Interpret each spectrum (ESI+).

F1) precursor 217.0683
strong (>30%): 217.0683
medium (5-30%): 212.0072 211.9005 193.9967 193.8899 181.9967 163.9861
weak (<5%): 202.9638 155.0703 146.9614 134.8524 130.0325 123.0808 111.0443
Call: Tentative composition C7H14NaO6+. This scan alone may not settle the call. RT 45 s.

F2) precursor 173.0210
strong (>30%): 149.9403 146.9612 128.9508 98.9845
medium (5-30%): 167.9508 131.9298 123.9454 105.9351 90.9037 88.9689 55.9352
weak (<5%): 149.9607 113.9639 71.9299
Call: Ion C3H10O6P+, likely [M+H]+ of C3H9O6P; structure open. Some main peaks are unassigned, so the spectrum may be mixed. RT 44 s.

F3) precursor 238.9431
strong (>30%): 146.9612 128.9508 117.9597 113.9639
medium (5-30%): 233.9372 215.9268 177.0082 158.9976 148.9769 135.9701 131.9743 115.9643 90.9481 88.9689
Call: Reads as inorganic or metal-containing ion. Confidence 0.80. RT 47 s.

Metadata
Source given for the study: environmental samples
Study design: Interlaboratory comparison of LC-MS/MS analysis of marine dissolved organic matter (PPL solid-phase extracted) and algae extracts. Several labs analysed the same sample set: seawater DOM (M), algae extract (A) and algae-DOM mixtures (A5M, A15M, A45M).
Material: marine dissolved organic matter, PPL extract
Method: laboratory 9
Extract: PPL solid-phase extraction
Data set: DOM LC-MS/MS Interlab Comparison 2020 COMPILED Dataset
